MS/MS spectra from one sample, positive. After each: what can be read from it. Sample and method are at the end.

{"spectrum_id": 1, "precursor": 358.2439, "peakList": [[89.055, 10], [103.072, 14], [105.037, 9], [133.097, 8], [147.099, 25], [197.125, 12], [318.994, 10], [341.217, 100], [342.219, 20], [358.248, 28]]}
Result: Losses from the precursor: NH3 to 341.217. C15H36NO8+; most likely C15H32O8 as [M+NH4]+. No structure assigned. This scan alone may not settle the call. RT 124 s.
Structure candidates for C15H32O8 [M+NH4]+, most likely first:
- COCCOCCOCCOCCOCCOCCOCCO 40%
- OCCCOCCOCCOCCOCCOCCOCCO 22%
- CC(O)COCCOCCOCCOCCOCCOCCO 3%
- other 35%

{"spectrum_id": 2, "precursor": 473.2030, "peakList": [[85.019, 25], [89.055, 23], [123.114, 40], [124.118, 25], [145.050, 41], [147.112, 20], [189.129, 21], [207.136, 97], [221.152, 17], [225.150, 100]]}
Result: Ion formula probably C22H33O11+. This scan alone may not settle the call. RT 131 s.

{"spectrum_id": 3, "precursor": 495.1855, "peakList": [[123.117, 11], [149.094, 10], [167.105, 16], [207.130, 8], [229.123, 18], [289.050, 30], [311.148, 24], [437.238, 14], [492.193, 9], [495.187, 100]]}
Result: Ion formula probably C24H31O11+. This scan alone may not settle the call. RT 132 s.

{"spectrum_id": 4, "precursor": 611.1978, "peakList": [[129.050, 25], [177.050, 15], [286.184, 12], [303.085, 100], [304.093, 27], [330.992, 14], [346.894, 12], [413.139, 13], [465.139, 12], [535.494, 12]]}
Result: Losses from the precursor: C6H10O4 to 465.139. Fragments: 330.992 C11H7O12+, 303.085 C16H15O6+. Tentatively Hesperidin, COc1ccc(C2CC(=O)c3c(O)cc(OC4OC(COC5OC(C)C(O)C(O)C5O)C(O)C(O)C4O)cc3O2)cc1O or a related isomer (C28H34O15, [M+H]+). RT 133 s.
Structure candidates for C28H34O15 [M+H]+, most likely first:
- Hesperidin, COc1ccc(C2CC(=O)c3c(O)cc(OC4OC(COC5OC(C)C(O)C(O)C5O)C(O)C(O)C4O)cc3O2)cc1O 10%
- COc1cc(O)cc(C2CC(=O)c3c(O)cc(OC4OC(CO)C(O)C(O)C4OC4OC(C)C(O)C(O)C4O)cc3O2)c1 8%
- Neohesperidin, COc1ccc(C2CC(=O)c3c(O)cc(OC4OC(CO)C(O)C(O)C4OC4OC(C)C(O)C(O)C4O)cc3O2)cc1O 3%
- other 79%

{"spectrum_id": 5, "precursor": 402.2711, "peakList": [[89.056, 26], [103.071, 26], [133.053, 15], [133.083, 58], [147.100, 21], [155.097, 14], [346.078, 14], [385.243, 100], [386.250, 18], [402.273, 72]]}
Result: Losses from the precursor: NH3 to 385.243. No formula scored well. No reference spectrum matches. RT 134 s.

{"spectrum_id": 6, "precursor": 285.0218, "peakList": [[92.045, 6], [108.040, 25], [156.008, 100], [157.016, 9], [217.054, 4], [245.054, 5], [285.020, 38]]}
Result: [M+H]+ of C10H9ClN4O2S; best candidate, uncertain: Sulfaclozine, Nc1ccc(S(=O)(=O)Nc2cncc(Cl)n2)cc1. This scan alone may not settle the call. RT 135 s.
Structure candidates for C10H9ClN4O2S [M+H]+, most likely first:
- Sulfaclozine, Nc1ccc(S(=O)(=O)Nc2cncc(Cl)n2)cc1 53%
- Sulfachloropyridazine, Nc1ccc(S(=O)(=O)Nc2ccc(Cl)nn2)cc1 29%
- sulfachlorpyrazine, Nc1ccc(S(=O)(=O)Nc2cnc(Cl)cn2)cc1 4%
- other 14%

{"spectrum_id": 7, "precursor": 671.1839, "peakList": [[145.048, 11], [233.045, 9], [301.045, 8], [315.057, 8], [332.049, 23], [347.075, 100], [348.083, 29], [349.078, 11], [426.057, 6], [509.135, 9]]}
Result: Losses from the precursor: C12H20O10 to 347.075. Main product ions: 347.075 C17H15O8+, 233.045 C12H9O5+, 145.048 C6H9O4+. Tentatively COc1cc(-c2oc3cc(OC4OC(CO)C(O)C(O)C4O)c(OC)c(O)c3c(=O)c2OC2OC(CO)C(O)C(O)C2O)ccc1O or a related isomer (C29H34O18, [M+H]+). RT 137 s.

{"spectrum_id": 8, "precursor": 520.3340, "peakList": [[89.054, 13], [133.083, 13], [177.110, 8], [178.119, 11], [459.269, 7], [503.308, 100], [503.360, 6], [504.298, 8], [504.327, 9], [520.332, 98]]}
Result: Losses from the precursor: NH3 to 503.308. [M+NH4]+ of C22H46O12, probably undecaethylene glycol, OCCOCCOCCOCCOCCOCCOCCOCCOCCOCCOCCO. This scan alone may not settle the call. RT 137 s.
Structure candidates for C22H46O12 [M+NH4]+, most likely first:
- undecaethylene glycol, OCCOCCOCCOCCOCCOCCOCCOCCOCCOCCOCCO 78%
- other 22%

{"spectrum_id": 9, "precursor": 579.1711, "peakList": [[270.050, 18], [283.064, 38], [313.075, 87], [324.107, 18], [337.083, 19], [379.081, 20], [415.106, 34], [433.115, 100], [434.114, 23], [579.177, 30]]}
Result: Losses from the precursor: C6H10O4 to 433.115. Main product ions: 433.115 C21H21O10+, 313.075 C10H17O11+, 283.064 C9H15O10+. Tentatively Vitexin-2''-O-rhamnoside, CC1OC(OC2C(c3c(O)cc(O)c4c(=O)cc(-c5ccc(O)cc5)oc34)OC(CO)C(O)C2O)C(O)C(O)C1O or a related isomer (C27H30O14, [M+H]+). RT 140 s.

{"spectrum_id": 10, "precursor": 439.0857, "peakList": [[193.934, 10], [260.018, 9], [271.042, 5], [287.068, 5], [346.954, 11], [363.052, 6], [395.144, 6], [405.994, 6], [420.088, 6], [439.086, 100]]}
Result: Composition C17H20NaO12+; not identified further. This ion alone may not settle the call. RT 143 s.

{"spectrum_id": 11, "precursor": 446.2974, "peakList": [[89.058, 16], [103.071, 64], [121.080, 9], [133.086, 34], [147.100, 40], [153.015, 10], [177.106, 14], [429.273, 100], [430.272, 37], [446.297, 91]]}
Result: Ion formula probably C19H44NO10+. This scan alone may not settle the call. RT 144 s.

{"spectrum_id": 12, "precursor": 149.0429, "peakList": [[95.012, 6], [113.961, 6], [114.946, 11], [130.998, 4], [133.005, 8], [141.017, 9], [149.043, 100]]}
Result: Losses from the precursor: 3 H2O to 95.012. Ion formula probably C5H9O5+. This scan alone may not settle the call. RT 144 s.

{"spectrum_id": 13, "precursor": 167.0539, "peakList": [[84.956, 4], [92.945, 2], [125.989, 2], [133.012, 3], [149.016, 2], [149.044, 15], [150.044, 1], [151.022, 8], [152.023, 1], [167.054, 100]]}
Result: Losses from the precursor: H2O to 149.044. C5H11O6+; most likely C5H10O6 as [M+H]+. No structure assigned. This scan alone may not settle the call. RT 145 s.
Structure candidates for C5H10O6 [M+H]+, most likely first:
- Xylonic acid, O=C(O)C(O)C(O)C(O)CO 24%
- Xylan,Birch, OC1OC(O)C(O)C(O)C1O 5%
- other 71%

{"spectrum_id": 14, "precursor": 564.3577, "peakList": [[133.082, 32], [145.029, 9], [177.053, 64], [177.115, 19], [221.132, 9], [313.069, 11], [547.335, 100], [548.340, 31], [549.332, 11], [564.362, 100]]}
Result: Assigned ions: 547.335 C24H51O13+, 177.053 C10H9O3+. [M+NH4]+ of C24H50O13; best candidate, uncertain: dodecaethylene glycol, OCCOCCOCCOCCOCCOCCOCCOCCOCCOCCOCCOCCO. Likely class: Organooxygen compounds. RT 145 s.
Structure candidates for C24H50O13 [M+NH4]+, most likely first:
- dodecaethylene glycol, OCCOCCOCCOCCOCCOCCOCCOCCOCCOCCOCCOCCO 69%
- other 31%

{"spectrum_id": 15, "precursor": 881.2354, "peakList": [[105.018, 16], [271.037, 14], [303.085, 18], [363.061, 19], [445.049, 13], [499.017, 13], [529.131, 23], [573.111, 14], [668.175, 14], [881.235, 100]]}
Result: Ion formula probably C37H46NaO23+. This ion alone may not settle the call. RT 149 s.

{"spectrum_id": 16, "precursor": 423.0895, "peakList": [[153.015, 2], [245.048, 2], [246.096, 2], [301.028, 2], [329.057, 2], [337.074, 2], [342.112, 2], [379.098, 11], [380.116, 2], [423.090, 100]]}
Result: Losses from the precursor: CO2 to 379.098. Ion formula probably C17H20NaO11+. This scan alone may not settle the call. RT 149 s.

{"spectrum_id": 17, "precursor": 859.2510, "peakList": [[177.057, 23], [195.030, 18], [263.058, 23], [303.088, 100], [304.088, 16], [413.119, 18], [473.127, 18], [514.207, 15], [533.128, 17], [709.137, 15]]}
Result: Main product ions: 303.088 C16H15O6+, 263.058 C6H15O11+. Ion formula probably C37H47O23+. RT 150 s.

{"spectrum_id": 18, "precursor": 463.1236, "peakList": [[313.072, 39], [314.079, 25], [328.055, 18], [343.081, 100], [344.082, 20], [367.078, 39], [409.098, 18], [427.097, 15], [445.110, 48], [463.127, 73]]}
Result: Losses from the precursor: H2O to 445.110. No formula scored well. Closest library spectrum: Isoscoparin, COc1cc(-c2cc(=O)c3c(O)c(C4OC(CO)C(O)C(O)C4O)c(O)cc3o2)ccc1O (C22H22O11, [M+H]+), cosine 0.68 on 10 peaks; too weak to name it. RT 153 s.

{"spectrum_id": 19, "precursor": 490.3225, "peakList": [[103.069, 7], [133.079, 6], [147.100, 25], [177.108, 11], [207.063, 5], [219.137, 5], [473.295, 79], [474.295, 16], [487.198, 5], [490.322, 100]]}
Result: Losses from the precursor: NH3 to 473.295. [M+NH4]+ of C21H44O11; best candidate, uncertain: COCCOCCOCCOCCOCCOCCOCCOCCOCCOCCO. This scan alone may not settle the call. RT 154 s.
Structure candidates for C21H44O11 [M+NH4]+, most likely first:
- COCCOCCOCCOCCOCCOCCOCCOCCOCCOCCO 60%
- other 40%

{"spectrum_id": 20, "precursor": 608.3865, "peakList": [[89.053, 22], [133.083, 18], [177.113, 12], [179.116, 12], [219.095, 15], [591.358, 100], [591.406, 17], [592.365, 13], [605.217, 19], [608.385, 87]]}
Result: Losses from the precursor: NH3 to 591.358. Ion formula probably C26H58NO14+. This scan alone may not settle the call. RT 154 s.

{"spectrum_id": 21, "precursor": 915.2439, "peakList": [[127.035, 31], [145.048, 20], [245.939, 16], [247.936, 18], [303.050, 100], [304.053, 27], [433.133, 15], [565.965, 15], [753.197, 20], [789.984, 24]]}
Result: Ion formula probably C39H47O25+. This scan alone may not settle the call. RT 156 s.

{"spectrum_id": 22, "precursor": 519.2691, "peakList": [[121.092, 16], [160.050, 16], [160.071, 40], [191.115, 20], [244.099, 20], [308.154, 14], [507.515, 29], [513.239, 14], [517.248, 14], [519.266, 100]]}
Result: Ion formula probably C27H39N2O8+. This scan alone may not settle the call. RT 156 s.

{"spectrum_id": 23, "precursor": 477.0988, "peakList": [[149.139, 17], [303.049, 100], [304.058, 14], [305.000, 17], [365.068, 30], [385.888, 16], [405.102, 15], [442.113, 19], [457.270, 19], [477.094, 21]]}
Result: Low-mass fragments fit 149.139 C5H17N4O+. Tentative formulas, best first: C14H23N4NaO11P+ 0.40. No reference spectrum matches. RT 157 s.

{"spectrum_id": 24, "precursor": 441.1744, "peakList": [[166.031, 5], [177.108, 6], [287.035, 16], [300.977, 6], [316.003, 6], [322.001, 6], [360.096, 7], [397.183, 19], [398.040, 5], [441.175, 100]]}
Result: Losses from the precursor: CO2 to 397.183. Ion formula probably C19H30NaO10+. This scan alone may not settle the call. RT 158 s.

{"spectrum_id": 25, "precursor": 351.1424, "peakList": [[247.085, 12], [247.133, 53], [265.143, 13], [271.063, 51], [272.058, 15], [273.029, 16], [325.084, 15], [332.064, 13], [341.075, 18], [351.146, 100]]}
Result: Losses from the precursor: C3H2O3 to 265.143. No formula scored well. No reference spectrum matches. RT 160 s.

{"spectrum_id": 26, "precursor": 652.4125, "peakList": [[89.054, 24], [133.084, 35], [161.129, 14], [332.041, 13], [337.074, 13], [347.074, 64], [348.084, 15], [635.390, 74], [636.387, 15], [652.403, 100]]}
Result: Ion formula probably C28H62NO15+. This scan alone may not settle the call. RT 160 s.

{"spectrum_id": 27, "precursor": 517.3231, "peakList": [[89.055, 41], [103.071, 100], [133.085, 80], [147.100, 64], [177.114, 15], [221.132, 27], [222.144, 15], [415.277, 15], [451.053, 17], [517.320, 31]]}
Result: Ion formula probably C23H49O12+. RT 161 s.

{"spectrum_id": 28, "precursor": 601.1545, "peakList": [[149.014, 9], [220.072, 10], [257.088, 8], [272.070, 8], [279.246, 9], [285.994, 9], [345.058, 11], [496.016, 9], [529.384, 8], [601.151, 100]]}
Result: Ion formula probably C27H30NaO14+. This scan alone may not settle the call. RT 161 s.
Structure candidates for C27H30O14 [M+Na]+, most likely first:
- Rhoifolin, CC1OC(OC2C(Oc3cc(O)c4c(=O)cc(-c5ccc(O)cc5)oc4c3)OC(CO)C(O)C2O)C(O)C(O)C1O 8%
- CC1OC(OC2C(Oc3c(O)cc4oc(-c5ccccc5)cc(=O)c4c3O)OC(CO)C(O)C2O)C(O)C(O)C1O 4%
- CC1OC(OC2C(Oc3ccc(-c4coc5cc(O)cc(O)c5c4=O)cc3)OC(CO)C(O)C2O)C(O)C(O)C1O 4%
- O=c1cc(-c2ccc(O)cc2)oc2cc(OC3OC(CO)C(O)C(O)C3OC3OCC(O)(CCO)C3O)cc(O)c12 3%
- CC1OC(OC2C(CO)OC(Oc3ccc4c(=O)cc(-c5ccc(O)c(O)c5)oc4c3)C(O)C2O)C(O)C(O)C1O 3%
- other 78%

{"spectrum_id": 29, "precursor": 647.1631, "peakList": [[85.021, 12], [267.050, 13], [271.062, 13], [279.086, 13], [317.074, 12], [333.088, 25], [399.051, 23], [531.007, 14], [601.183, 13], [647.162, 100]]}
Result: Ion formula probably C28H32NaO16+. This scan alone may not settle the call. RT 161 s.
Structure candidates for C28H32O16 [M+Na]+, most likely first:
- COc1cc(-c2oc3cc(OC4OC(COC5OC(C)C(O)C(O)C5O)C(O)C(O)C4O)cc(O)c3c(=O)c2O)ccc1O 6%
- Isorhamnetin 3-O-neohesperidoside, COc1cc(-c2oc3cc(O)cc(O)c3c(=O)c2OC2OC(CO)C(O)C(O)C2OC2OC(C)C(O)C(O)C2O)ccc1O 4%
- COc1ccc(-c2oc3cc(OC4OC(CO)C(O)C(O)C4OC4OC(C)C(O)C(O)C4O)cc(O)c3c(=O)c2O)cc1O 3%
- other 87%

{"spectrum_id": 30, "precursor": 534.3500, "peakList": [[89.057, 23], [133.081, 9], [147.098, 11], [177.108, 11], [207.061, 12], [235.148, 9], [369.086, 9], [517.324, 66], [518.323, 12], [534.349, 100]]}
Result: Losses from the precursor: NH3 to 517.324. Ion formula probably C23H52NO12+. This scan alone may not settle the call. RT 162 s.

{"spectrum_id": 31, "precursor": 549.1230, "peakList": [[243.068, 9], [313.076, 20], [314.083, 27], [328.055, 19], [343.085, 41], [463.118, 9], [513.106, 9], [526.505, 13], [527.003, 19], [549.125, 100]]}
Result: Losses from the precursor: C3H2O3 to 463.118. Main product ions: 463.118 C22H23O11+, 313.076 C10H17O11+, 243.068 C7H15O9+. Ion formula probably C25H25O14+. RT 164 s.

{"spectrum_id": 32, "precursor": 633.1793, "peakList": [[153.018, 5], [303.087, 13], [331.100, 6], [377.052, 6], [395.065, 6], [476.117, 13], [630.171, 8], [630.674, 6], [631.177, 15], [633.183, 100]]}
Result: Composition C28H34NaO15+; not identified further. RT 166 s.

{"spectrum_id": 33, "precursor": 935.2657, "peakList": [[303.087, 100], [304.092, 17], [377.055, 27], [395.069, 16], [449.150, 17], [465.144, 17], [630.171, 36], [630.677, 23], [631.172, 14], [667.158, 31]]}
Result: C39H51O26+; most likely C39H50O26 as [M+H]+. No structure assigned. RT 167 s.

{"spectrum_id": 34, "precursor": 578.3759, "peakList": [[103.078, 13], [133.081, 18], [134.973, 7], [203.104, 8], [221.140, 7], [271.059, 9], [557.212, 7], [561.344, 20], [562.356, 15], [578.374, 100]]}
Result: Losses from the precursor: NH3 to 561.344. Assigned ions: 561.344 C25H53O13+, 203.104 C13H15O2+. Ion formula probably C25H56NO13+. RT 170 s.

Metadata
Organism: Citrus sinensis
Acquired on: maXis 4G
Sample: extract: ethanol (100%); material: leaf
Title: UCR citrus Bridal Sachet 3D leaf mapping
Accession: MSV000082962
